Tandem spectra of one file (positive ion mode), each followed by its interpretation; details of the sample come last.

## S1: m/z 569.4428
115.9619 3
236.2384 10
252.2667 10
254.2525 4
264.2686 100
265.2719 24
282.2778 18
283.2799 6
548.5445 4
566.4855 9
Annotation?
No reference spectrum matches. Candidate ion formulas, none certain: C32H62N2O4P+, score 0.18. Retention time: 11.5 min.

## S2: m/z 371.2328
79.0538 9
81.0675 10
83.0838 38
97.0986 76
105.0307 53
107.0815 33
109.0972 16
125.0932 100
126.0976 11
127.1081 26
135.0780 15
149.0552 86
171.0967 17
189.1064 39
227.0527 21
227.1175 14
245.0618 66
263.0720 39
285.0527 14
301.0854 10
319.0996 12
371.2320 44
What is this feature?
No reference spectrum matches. No confident formula. Low-mass fragments fit 79.0538 C6H7+. Retention time: 6.2 min.

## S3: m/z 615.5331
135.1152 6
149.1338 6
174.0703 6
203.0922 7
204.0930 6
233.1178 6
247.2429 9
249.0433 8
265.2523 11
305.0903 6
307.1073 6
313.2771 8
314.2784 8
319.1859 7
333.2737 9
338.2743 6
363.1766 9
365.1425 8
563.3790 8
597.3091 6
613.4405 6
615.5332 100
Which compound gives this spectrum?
Tentative composition C40H71O4+. Retention time: 10.5 min.

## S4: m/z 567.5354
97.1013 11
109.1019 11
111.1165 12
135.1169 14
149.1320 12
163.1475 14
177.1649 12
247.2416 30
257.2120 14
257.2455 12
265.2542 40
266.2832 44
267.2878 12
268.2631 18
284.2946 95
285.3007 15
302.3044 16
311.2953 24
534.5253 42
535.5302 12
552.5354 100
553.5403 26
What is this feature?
Tentative composition C36H71O4+. Some main peaks are unassigned, so the spectrum may be mixed. Retention time: 10.5 min.

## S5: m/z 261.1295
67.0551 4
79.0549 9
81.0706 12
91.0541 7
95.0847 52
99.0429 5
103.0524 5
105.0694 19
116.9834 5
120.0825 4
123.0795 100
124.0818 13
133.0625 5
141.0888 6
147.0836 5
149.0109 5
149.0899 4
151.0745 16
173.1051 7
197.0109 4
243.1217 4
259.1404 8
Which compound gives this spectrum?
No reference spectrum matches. No confident formula. Low-mass fragments fit 105.0694 C8H9+, 91.0541 C7H7+, 81.0706 C6H9+, 79.0549 C6H7+. Retention time: 2.7 min.

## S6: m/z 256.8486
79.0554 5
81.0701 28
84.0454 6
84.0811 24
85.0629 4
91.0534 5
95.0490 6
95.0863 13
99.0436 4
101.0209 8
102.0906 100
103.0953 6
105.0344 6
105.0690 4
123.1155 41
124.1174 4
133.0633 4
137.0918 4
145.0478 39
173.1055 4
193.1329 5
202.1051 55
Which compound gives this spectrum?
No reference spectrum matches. No confident formula. Retention time: 2.8 min.

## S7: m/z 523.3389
133.0852 2 "C6H13O3+"
235.1329 3 "C14H19O3+"
236.1307 2
507.4100 2
520.4096 2
521.3853 2
523.3397 100 "C26H52O8P+ (precursor)"
What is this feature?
A weak lead: LPG O-20:2, C26H51O8P, [M+H]+. Retention time: 9.8 min.

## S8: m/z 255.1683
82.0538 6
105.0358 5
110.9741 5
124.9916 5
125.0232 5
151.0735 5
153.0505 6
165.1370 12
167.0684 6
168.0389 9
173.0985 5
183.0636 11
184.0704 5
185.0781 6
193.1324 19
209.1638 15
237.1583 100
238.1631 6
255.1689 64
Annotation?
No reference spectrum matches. Candidate ion formulas, none certain: C13H23N2O3+, score 0.57. The first would be C13H22N2O3 as [M+H]+. Assuming C13H23N2O3+: fragments: 237.1583 C13H21N2O2+, 209.1638 C12H21N2O+, 193.1324 C11H17N2O+, 125.0232 C6H5O3+. Mass differences fit H2O to 237.1583, CH2O2 to 209.1638. Retention time: 2.3 min.

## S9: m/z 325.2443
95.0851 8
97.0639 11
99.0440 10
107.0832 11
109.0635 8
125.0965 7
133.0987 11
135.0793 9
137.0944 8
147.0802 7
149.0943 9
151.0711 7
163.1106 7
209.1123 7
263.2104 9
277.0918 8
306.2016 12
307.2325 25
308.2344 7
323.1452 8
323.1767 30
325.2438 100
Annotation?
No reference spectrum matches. No confident formula. Mass differences fit H2O to 307.2325. Low-mass fragments fit 95.0851 C7H11+. Retention time: 4.0 min.

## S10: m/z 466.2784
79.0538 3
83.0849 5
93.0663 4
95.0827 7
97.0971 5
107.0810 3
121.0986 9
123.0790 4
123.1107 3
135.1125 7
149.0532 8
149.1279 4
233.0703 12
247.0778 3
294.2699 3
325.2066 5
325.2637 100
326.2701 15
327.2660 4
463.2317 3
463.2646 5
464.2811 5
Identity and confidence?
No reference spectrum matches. No confident formula. Low-mass fragments fit 135.1125 C5H15N2O2+, 83.0849 C6H11+. Retention time: 6.3 min.

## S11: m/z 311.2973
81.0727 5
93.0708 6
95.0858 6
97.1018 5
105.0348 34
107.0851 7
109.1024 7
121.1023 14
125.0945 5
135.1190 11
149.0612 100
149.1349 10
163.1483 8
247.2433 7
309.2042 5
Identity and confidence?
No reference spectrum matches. No confident formula. Low-mass fragments fit 109.1024 C8H13+, 107.0851 C8H11+, 97.1018 C7H13+, 95.0858 C7H11+, 93.0708 C7H9+. Retention time: 8.5 min.

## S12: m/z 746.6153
262.2531 16 "C18H32N+"
263.2568 10
268.2625 8 "C17H34NO+"
280.3008 13 "C19H38N+"
286.2743 4
298.3108 29 "C19H40NO+"
299.3137 7
316.3214 12 "C19H42NO2+"
340.3210 4
545.5072 5
548.5403 21 "C36H70NO2+"
549.5411 10
563.5259 3
566.5513 100 "C36H72NO3+"
567.5546 38
568.5575 8
584.5625 65 "C36H74NO4+"
585.5652 26
586.5686 5
744.8461 16
Annotation?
Likely formula C42H83NO9 ([M+H]+, ion C42H84NO9+). Likely class: Sphingolipids. Retention time: 10.1 min.

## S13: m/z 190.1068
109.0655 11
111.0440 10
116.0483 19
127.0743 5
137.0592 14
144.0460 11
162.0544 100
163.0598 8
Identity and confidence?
Likely formula C8H12O4 ([M+NH4]+, ion C8H16NO4+). Some main peaks are unassigned, so the spectrum may be mixed. Retention time: 1.3 min.

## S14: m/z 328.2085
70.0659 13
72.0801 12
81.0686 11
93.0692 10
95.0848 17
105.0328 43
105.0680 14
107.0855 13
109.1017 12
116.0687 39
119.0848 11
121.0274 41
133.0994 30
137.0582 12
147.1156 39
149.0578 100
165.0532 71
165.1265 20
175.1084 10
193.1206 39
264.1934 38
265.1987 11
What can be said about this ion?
Likely formula C17H26O5 ([M+NH4]+, ion C17H30NO5+). Retention time: 5.2 min.

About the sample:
Organism or sample type: Homo sapiens
Acquired on: maXis
Study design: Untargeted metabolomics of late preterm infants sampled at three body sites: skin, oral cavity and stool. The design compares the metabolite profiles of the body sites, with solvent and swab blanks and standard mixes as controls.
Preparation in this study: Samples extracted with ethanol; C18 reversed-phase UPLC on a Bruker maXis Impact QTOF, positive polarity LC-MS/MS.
Clinical group: healthy late preterm infant
Method: C18 RP-UPLC maXis Impact positive mode
Material: feces
Keywords: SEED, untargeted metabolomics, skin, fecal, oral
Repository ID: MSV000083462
